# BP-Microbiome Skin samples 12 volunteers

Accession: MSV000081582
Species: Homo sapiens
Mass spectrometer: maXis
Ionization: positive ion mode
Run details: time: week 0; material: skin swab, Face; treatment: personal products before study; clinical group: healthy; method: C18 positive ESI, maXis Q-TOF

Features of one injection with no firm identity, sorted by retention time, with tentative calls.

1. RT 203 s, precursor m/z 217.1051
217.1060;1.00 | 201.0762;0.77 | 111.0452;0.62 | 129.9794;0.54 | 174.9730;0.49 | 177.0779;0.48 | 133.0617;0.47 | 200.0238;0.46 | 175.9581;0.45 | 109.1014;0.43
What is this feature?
Tentative composition C10H17O5+. May be an in-source fragment. Much of the strong signal is not assigned to this ion.

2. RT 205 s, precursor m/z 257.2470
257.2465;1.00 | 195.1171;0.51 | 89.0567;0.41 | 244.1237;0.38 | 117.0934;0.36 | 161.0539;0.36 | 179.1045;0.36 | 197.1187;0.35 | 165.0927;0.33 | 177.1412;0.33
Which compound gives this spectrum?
Tentative composition C16H33O2+. A better scan would help confirm this. Much of the strong signal is not assigned to this ion.

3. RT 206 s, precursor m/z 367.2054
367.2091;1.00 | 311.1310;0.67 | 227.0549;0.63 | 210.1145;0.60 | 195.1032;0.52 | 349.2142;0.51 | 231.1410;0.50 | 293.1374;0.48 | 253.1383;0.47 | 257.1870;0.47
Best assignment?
Tentative composition C16H27N6O4+. A better scan would help confirm this. Much of the strong signal is not assigned to this ion.

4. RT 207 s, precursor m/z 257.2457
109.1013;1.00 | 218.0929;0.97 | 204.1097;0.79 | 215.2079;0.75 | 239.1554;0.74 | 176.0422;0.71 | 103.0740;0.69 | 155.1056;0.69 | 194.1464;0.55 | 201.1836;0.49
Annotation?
Losses from the precursor: C4H8 to 201.1836.

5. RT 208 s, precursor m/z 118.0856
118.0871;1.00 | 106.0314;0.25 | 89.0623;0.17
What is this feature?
Tentative composition C5H12NO2+. A better scan would help confirm this.

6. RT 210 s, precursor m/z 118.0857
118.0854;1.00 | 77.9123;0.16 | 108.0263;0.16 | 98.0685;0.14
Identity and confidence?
Tentative composition C5H12NO2+. A better scan would help confirm this.

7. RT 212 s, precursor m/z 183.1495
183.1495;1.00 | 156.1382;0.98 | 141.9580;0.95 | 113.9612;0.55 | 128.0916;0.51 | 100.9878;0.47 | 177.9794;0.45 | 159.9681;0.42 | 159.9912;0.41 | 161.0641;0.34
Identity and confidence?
Losses from the precursor: HCN to 156.1382. Ion formula C10H19N2O+; adduct and structure open. A better scan would help confirm this. Much of the strong signal is not assigned to this ion.

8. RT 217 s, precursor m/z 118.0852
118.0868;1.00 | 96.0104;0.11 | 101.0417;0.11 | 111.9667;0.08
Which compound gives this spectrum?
Tentative composition C5H12NO2+. A better scan would help confirm this.

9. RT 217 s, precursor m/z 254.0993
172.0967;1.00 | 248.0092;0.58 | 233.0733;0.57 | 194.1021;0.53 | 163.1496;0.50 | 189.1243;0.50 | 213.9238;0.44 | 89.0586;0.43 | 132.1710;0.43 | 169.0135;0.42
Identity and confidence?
Small ions: 89.0586 C4H9O2+. Often a marker: 89.0586 (polyethylene glycol unit); isomers are possible.

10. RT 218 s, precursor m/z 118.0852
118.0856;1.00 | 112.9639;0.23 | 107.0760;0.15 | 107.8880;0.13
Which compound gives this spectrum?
Tentative composition C5H12NO2+. A better scan would help confirm this.

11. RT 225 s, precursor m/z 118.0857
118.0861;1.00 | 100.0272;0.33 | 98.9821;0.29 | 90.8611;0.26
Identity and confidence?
Tentative composition C5H12NO2+. A better scan would help confirm this.

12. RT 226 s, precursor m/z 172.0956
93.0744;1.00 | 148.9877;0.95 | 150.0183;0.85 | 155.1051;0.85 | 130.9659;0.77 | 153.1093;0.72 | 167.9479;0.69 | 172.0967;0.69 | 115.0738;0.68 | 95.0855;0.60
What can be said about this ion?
Tentative composition C8H14NO3+. A better scan would help confirm this. Much of the strong signal is not assigned to this ion.

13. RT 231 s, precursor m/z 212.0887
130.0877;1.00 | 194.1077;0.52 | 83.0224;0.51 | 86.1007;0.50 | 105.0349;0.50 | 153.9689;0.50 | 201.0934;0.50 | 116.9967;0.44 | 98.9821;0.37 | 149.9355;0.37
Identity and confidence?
Tentative composition C8H15NNaO4+. This ion alone may not settle the call.

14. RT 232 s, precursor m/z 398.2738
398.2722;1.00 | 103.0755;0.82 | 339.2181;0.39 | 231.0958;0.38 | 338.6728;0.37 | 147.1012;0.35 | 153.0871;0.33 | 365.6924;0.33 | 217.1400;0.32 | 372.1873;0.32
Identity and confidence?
Unknown.

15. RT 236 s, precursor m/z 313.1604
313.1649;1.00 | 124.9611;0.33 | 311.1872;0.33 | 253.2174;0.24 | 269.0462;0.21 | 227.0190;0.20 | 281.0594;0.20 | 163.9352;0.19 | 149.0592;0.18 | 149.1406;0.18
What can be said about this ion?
Tentative composition C14H26NaO6+. This ion alone may not settle the call. Much of the strong signal is not assigned to this ion.

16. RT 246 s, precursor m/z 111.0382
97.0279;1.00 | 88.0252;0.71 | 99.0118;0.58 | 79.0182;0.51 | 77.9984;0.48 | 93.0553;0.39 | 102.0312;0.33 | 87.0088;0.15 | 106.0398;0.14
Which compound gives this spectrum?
Unknown.

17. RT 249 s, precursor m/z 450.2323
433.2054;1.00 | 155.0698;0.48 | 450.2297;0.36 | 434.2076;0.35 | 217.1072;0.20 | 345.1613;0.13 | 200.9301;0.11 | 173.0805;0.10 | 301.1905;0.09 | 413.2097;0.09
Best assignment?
Losses from the precursor: NH3 to 433.2054. [M+NH4]+ of C20H32O10; best candidate, uncertain: 1,4,7,14,17,20-hexaoxacyclohexacosane-8,13,21,26-tetrone, O=C1CCCCC(=O)OCCOCCOC(=O)CCCCC(=O)OCCOCCO1. Likely class: Carboxylic acids and derivatives. A better scan would help confirm this. Estimated probability 0.67.
Chance of each structure for C20H32O10 [M+NH4]+: 1,4,7,14,17,20-hexaoxacyclohexacosane-8,13,21,26-tetrone, O=C1CCCCC(=O)OCCOCCOC(=O)CCCCC(=O)OCCOCCO1, p=67%; other, p=33%

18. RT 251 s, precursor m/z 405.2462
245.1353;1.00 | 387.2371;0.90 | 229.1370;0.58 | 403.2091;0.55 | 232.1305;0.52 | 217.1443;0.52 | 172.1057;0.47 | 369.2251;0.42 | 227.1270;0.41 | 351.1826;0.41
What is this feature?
Losses from the precursor: H2O to 387.2371, 2 H2O to 369.2251. Tentative composition C21H35F2O5+. A better scan would help confirm this.

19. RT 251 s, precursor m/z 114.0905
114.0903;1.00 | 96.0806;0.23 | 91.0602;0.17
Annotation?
Losses from the precursor: H2O to 96.0806. Ion formula C6H12NO+; adduct and structure open. A better scan would help confirm this. Estimated probability 0.91.

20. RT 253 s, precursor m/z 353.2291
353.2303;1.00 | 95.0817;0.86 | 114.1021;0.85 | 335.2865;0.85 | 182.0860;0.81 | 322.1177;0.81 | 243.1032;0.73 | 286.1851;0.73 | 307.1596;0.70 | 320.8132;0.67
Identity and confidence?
Tentative composition C18H34NaO5+. This ion alone may not settle the call. Much of the strong signal is not assigned to this ion.

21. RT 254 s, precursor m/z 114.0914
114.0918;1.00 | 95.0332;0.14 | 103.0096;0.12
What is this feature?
Tentative composition C6H12NO+. A better scan would help confirm this.

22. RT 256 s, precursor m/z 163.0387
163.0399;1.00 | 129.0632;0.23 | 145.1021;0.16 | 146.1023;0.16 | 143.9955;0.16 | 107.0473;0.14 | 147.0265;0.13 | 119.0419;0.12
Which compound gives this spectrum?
Tentative composition C9H7O3+.

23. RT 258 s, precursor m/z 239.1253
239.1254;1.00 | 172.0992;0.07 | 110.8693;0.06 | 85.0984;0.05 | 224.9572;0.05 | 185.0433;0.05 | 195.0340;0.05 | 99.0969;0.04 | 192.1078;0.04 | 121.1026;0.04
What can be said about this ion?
Ion formula C11H20NaO4+; adduct and structure open. This ion alone may not settle the call.

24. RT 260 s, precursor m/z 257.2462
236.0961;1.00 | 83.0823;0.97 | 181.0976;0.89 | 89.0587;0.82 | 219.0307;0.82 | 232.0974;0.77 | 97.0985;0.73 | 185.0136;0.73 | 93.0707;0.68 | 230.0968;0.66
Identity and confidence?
Small ions: 89.0587 C4H9O2+. Often a marker: 89.0587 (polyethylene glycol unit); isomers are possible.

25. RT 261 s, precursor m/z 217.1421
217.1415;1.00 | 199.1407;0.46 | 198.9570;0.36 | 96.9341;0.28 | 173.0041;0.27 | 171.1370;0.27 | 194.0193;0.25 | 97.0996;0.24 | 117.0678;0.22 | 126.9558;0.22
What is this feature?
Losses from the precursor: CH2O2 to 171.1370. Ion formula C11H21O4+; adduct and structure open. A better scan would help confirm this. Much of the strong signal is not assigned to this ion.

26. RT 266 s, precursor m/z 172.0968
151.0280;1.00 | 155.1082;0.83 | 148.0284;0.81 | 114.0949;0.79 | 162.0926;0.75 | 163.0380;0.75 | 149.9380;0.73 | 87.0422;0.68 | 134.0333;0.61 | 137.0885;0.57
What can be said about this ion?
Tentative composition C8H14NO3+. This ion alone may not settle the call. Much of the strong signal is not assigned to this ion.

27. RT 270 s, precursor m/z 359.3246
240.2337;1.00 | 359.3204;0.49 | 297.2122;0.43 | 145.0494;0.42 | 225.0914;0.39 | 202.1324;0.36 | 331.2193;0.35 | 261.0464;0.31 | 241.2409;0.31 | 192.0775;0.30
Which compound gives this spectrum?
Tentative composition C20H43N2O3+. A better scan would help confirm this.

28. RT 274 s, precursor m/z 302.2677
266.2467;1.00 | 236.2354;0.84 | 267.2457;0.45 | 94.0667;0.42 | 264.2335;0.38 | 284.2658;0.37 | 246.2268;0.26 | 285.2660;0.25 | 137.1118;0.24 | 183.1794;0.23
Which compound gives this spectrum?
Losses from the precursor: 2 H2O to 266.2467. Tentative composition C17H36NO3+. A better scan would help confirm this. Much of the strong signal is not assigned to this ion.

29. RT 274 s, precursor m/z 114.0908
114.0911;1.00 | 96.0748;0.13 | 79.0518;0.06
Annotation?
Ion formula C6H12NO+; adduct and structure open. A better scan would help confirm this.

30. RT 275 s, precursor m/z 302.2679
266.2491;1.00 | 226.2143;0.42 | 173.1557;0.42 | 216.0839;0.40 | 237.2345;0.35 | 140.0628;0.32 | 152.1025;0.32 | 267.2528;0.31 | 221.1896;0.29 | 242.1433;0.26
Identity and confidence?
Tentative composition C17H36NO3+. A better scan would help confirm this.
